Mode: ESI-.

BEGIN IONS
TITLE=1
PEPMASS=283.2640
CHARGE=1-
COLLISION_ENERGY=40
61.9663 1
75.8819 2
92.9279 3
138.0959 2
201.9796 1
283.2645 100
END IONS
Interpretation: Best ion formula, uncertain: C18H35O2-. Observed at 10.7 min.

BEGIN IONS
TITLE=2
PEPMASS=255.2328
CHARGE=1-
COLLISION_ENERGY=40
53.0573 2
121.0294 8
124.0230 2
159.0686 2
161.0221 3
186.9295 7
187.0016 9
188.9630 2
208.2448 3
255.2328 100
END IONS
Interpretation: Best ion formula, uncertain: C16H31O2-. A better scan would help confirm this. Observed at 10.7 min.

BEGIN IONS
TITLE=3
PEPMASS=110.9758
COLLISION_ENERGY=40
63.8863 1
79.9574 26
80.9651 3 HO3S-
95.9522 7
110.9758 100 CH3O4S- (precursor)
END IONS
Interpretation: [M-H]- of CH4O4S; best candidate, uncertain: Methyl bisulfate, COS(=O)(=O)O. Class: Organic sulfuric acids and derivatives. Observed at 10.7 min.
Possible structures for CH4O4S [M-H]- (probability): Methyl bisulfate, COS(=O)(=O)O: 65%; other: 35%

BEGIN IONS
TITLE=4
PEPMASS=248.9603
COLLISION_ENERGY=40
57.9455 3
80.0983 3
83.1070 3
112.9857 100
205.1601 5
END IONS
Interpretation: Likely inorganic or metal-containing ion. Observed at 10.8 min.

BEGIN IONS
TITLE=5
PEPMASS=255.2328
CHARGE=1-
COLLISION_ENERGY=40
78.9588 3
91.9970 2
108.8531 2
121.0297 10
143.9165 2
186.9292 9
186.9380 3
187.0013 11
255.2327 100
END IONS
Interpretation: Best ion formula, uncertain: C16H31O2-. May be an in-source fragment. Observed at 10.8 min.

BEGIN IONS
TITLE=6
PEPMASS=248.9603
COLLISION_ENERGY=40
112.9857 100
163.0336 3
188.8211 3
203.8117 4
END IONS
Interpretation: Likely inorganic or metal-containing ion. Observed at 10.8 min.

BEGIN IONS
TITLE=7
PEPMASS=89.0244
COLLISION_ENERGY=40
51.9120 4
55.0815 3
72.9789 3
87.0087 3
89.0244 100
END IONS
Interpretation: Ion C3H5O3-, likely [M-H]- of C3H6O3; structure open. Observed at 10.8 min.

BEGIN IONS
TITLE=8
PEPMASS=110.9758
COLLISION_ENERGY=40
79.9573 26
80.9652 4 HO3S-
81.9173 2
95.9523 5
110.9758 100 CH3O4S- (precursor)
END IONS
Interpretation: [M-H]- of CH4O4S; best candidate, uncertain: Methyl bisulfate, COS(=O)(=O)O. Class: Organic sulfuric acids and derivatives. Observed at 10.8 min.
Possible structures for CH4O4S [M-H]- (probability): Methyl bisulfate, COS(=O)(=O)O: 65%; other: 35%

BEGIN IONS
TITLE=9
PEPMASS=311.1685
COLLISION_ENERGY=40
52.0633 1
79.9571 1
109.0227 1
120.1493 1
143.8615 1
146.9609 1
147.0936 1
168.9230 1
170.0043 1
174.9564 1
183.0121 44 C8H7O3S-
184.0202 3
197.0274 2 C9H9O3S-
202.9718 1
219.2756 1
239.9951 1
278.9933 1
302.9852 1
311.1685 100 C17H27O3S- (precursor)
END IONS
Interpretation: Best ion formula, uncertain: C17H27O3S-. The call may need more than this one scan. Observed at 10.9 min.
Possible structures for C17H28O3S [M-H]- (probability): 4-undecan-3-ylbenzenesulfonic acid, CCCCCCCCC(CC)c1ccc(S(=O)(=O)O)cc1: 9%; 4-undecan-6-ylbenzenesulfonic acid, CCCCCC(CCCCC)c1ccc(S(=O)(=O)O)cc1: 8%; C11-LAS, CCCCCCC(CCCC)c1ccc(S(=O)(=O)O)cc1: 5%; 4-undecan-2-ylbenzenesulfonic acid, CCCCCCCCCC(C)c1ccc(S(=O)(=O)O)cc1: 5%; other: 73%

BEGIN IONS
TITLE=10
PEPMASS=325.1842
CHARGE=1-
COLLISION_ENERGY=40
57.9364 1
79.9571 1
117.0212 1
118.8417 1
119.0504 1
147.8416 1
153.1476 1
170.0047 1
183.0121 41 C8H7O3S-
184.0201 3
197.0277 2 C9H9O3S-
216.0095 1
225.0600 1
239.0747 1
304.8905 1
317.8364 1
325.1843 100 C18H29O3S- (precursor)
END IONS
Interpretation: [M-H]- of C18H30O3S; a weak lead is 4-dodecan-6-ylbenzenesulfonic acid, CCCCCCC(CCCCC)c1ccc(S(=O)(=O)O)cc1 or something close to it. Class: Benzene and substituted derivatives. Observed at 10.9 min.
Possible structures for C18H30O3S [M-H]- (probability): 4-dodecan-3-ylbenzenesulfonic acid, CCCCCCCCCC(CC)c1ccc(S(=O)(=O)O)cc1: 30%; 4-dodecan-2-ylbenzenesulfonic acid, CCCCCCCCCCC(C)c1ccc(S(=O)(=O)O)cc1: 9%; 4-dodecan-6-ylbenzenesulfonic acid, CCCCCCC(CCCCC)c1ccc(S(=O)(=O)O)cc1: 3%; 4-(4,6,8-trimethylnonan-3-yl)benzenesulfonic acid, CCC(c1ccc(S(=O)(=O)O)cc1)C(C)CC(C)CC(C)C: 3%; other: 55%

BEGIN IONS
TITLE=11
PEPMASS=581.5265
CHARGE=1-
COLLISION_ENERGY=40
112.9858 100
121.0870 33 C5H13O3-
154.9493 30
161.2033 29
297.2911 97 C18H37N2O-
309.2804 71 C20H37O2-
377.2675 48
416.3627 36
535.5204 68 C34H67N2O2-
END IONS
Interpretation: Composition C35H69N2O4-; not identified further. Class: Fatty Acyls. Observed at 10.9 min.

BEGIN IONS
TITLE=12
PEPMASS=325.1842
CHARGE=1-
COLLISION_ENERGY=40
138.8716 1
170.0041 2
183.0121 44 C8H7O3S-
184.0197 3
188.9725 1
197.0275 3 C9H9O3S-
225.0588 1
325.1842 100 C18H29O3S- (precursor)
END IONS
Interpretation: [M-H]- of C18H30O3S; a weak lead is 4-dodecan-6-ylbenzenesulfonic acid, CCCCCCC(CCCCC)c1ccc(S(=O)(=O)O)cc1 or something close to it. Class: Benzene and substituted derivatives. Observed at 10.9 min.
Possible structures for C18H30O3S [M-H]- (probability): 4-dodecan-3-ylbenzenesulfonic acid, CCCCCCCCCC(CC)c1ccc(S(=O)(=O)O)cc1: 30%; 4-dodecan-2-ylbenzenesulfonic acid, CCCCCCCCCCC(C)c1ccc(S(=O)(=O)O)cc1: 9%; 4-dodecan-6-ylbenzenesulfonic acid, CCCCCCC(CCCCC)c1ccc(S(=O)(=O)O)cc1: 3%; 4-(4,6,8-trimethylnonan-3-yl)benzenesulfonic acid, CCC(c1ccc(S(=O)(=O)O)cc1)C(C)CC(C)CC(C)C: 3%; other: 55%

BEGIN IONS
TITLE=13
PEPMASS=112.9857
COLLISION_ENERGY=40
50.8983 13
61.0060 12
68.9956 100 CF3-
74.0972 12
77.0659 12
84.9906 24 CF3O-
END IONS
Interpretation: [M-H]- of C2HF3O2; best candidate, uncertain: Trifluoroacetic acid, O=C(O)C(F)(F)F. Observed at 11.0 min.
Possible structures for C2HF3O2 [M-H]- (probability): Trifluoroacetic acid, O=C(O)C(F)(F)F: 52%; other: 48%

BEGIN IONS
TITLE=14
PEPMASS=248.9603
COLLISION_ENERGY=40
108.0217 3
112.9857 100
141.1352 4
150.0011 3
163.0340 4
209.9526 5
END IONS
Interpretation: Likely inorganic or metal-containing ion. Observed at 11.0 min.

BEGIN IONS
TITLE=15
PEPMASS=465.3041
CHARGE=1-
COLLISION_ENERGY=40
79.9573 1
96.9601 100 HO4S-
112.9857 2
465.3042 57 C27H45O4S- (precursor)
END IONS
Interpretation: Likely cholesterol sulfate, CC(C)CCCC(C)C1CCC2C3CC=C4CC(OS(=O)(=O)O)CCC4(C)C3CCC12C or a close isomer (C27H46O4S, [M-H]-). Class: Steroids and steroid derivatives. Observed at 11.0 min.
Possible structures for C27H46O4S [M-H]- (probability): cholesterol sulfate, CC(C)CCCC(C)C1CCC2C3CC=C4CC(OS(=O)(=O)O)CCC4(C)C3CCC12C: 47%; 5a-cholest-7-en-3b-ol sulfate, CC(C)CCCC(C)C1CCC2C3=CCC4CC(OS(=O)(=O)O)CCC4(C)C3CCC21C: 5%; CC(CCC(C)(C)C)C1CCC2C3CC=C4CC(OS(=O)(=O)O)CCC4(C)C3CCC12C: 3%; other: 45%

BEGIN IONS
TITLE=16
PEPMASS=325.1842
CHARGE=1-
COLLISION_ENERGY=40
63.9672 1
79.9572 2
132.9390 1
170.0044 2
183.0121 47 C8H7O3S-
184.0200 3
197.0276 2 C9H9O3S-
325.1842 100 C18H29O3S- (precursor)
END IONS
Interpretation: [M-H]- of C18H30O3S; a weak lead is 4-dodecan-6-ylbenzenesulfonic acid, CCCCCCC(CCCCC)c1ccc(S(=O)(=O)O)cc1 or something close to it. Class: Benzene and substituted derivatives. Observed at 11.0 min.
Possible structures for C18H30O3S [M-H]- (probability): 4-dodecan-3-ylbenzenesulfonic acid, CCCCCCCCCC(CC)c1ccc(S(=O)(=O)O)cc1: 30%; 4-dodecan-2-ylbenzenesulfonic acid, CCCCCCCCCCC(C)c1ccc(S(=O)(=O)O)cc1: 9%; 4-dodecan-6-ylbenzenesulfonic acid, CCCCCCC(CCCCC)c1ccc(S(=O)(=O)O)cc1: 3%; 4-(4,6,8-trimethylnonan-3-yl)benzenesulfonic acid, CCC(c1ccc(S(=O)(=O)O)cc1)C(C)CC(C)CC(C)C: 3%; other: 55%

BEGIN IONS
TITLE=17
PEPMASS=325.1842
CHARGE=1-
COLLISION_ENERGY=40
70.0206 1
79.9570 2
91.8708 1
118.1147 1
170.0042 1
183.0122 45 C8H7O3S-
184.0201 2
197.0279 3 C9H9O3S-
216.0097 1
239.0742 1
262.7536 1
325.1842 100 C18H29O3S- (precursor)
END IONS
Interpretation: [M-H]- of C18H30O3S; a weak lead is 4-dodecan-6-ylbenzenesulfonic acid, CCCCCCC(CCCCC)c1ccc(S(=O)(=O)O)cc1 or something close to it. Class: Benzene and substituted derivatives. Observed at 11.1 min.
Possible structures for C18H30O3S [M-H]- (probability): 4-dodecan-3-ylbenzenesulfonic acid, CCCCCCCCCC(CC)c1ccc(S(=O)(=O)O)cc1: 30%; 4-dodecan-2-ylbenzenesulfonic acid, CCCCCCCCCCC(C)c1ccc(S(=O)(=O)O)cc1: 9%; 4-dodecan-6-ylbenzenesulfonic acid, CCCCCCC(CCCCC)c1ccc(S(=O)(=O)O)cc1: 3%; 4-(4,6,8-trimethylnonan-3-yl)benzenesulfonic acid, CCC(c1ccc(S(=O)(=O)O)cc1)C(C)CC(C)CC(C)C: 3%; other: 55%

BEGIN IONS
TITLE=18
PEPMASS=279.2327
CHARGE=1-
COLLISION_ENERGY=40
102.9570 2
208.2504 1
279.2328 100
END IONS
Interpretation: Best ion formula, uncertain: C18H31O2-. A better scan would help confirm this. Observed at 11.1 min.

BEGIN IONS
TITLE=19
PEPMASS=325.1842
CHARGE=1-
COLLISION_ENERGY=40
79.9574 1
115.9332 1
119.0504 1
134.0509 1
170.0043 2
183.0121 43 C8H7O3S-
184.0197 2
197.0275 2 C9H9O3S-
208.2475 1
225.0598 1
258.0064 1
300.9117 1
325.1842 100 C18H29O3S- (precursor)
END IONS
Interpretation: [M-H]- of C18H30O3S; a weak lead is 4-dodecan-6-ylbenzenesulfonic acid, CCCCCCC(CCCCC)c1ccc(S(=O)(=O)O)cc1 or something close to it. Class: Benzene and substituted derivatives. Observed at 11.1 min.
Possible structures for C18H30O3S [M-H]- (probability): 4-dodecan-3-ylbenzenesulfonic acid, CCCCCCCCCC(CC)c1ccc(S(=O)(=O)O)cc1: 30%; 4-dodecan-2-ylbenzenesulfonic acid, CCCCCCCCCCC(C)c1ccc(S(=O)(=O)O)cc1: 9%; 4-dodecan-6-ylbenzenesulfonic acid, CCCCCCC(CCCCC)c1ccc(S(=O)(=O)O)cc1: 3%; 4-(4,6,8-trimethylnonan-3-yl)benzenesulfonic acid, CCC(c1ccc(S(=O)(=O)O)cc1)C(C)CC(C)CC(C)C: 3%; other: 55%

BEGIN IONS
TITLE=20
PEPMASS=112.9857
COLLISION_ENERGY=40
51.9411 11
60.9802 10
68.9958 100 CF3-
75.0163 11
103.9546 12
END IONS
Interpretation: [M-H]- of C2HF3O2; best candidate, uncertain: Trifluoroacetic acid, O=C(O)C(F)(F)F. Class: Carboxylic acids and derivatives. Observed at 11.1 min.
Possible structures for C2HF3O2 [M-H]- (probability): Trifluoroacetic acid, O=C(O)C(F)(F)F: 60%; 2,2-difluoro-2-hydroxyacetyl fluoride, O=C(F)C(O)(F)F: 11%; difluoromethyl carbonofluoridate, O=C(F)OC(F)F: 5%; other: 24%

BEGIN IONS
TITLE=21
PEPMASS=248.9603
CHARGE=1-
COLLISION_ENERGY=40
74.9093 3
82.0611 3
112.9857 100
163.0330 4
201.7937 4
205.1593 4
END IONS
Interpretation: Likely inorganic or metal-containing ion. Observed at 11.1 min.

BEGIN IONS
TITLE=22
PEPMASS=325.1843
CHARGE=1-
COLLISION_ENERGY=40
60.0826 1
79.9569 1
80.8814 1
170.0043 2
183.0121 46 C8H7O3S-
184.0201 3
197.0276 2
325.1843 100 C18H29O3S- (precursor)
END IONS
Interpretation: [M-H]- of C18H30O3S; a weak lead is 4-dodecan-6-ylbenzenesulfonic acid, CCCCCCC(CCCCC)c1ccc(S(=O)(=O)O)cc1 or something close to it. Class: Benzene and substituted derivatives. Observed at 11.2 min.
Possible structures for C18H30O3S [M-H]- (probability): 4-dodecan-3-ylbenzenesulfonic acid, CCCCCCCCCC(CC)c1ccc(S(=O)(=O)O)cc1: 30%; 4-dodecan-2-ylbenzenesulfonic acid, CCCCCCCCCCC(C)c1ccc(S(=O)(=O)O)cc1: 9%; 4-dodecan-6-ylbenzenesulfonic acid, CCCCCCC(CCCCC)c1ccc(S(=O)(=O)O)cc1: 3%; 4-(4,6,8-trimethylnonan-3-yl)benzenesulfonic acid, CCC(c1ccc(S(=O)(=O)O)cc1)C(C)CC(C)CC(C)C: 3%; other: 55%

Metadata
Sample origin: Mus musculus
Acquired on: Thermo Q Exactive HF hybrid Orbitrap
Sample: time: 2 days; method: negative mode, BEH C18; genotype: wild type; treatment: cold exposure 4 C; material: brown adipose tissue
Data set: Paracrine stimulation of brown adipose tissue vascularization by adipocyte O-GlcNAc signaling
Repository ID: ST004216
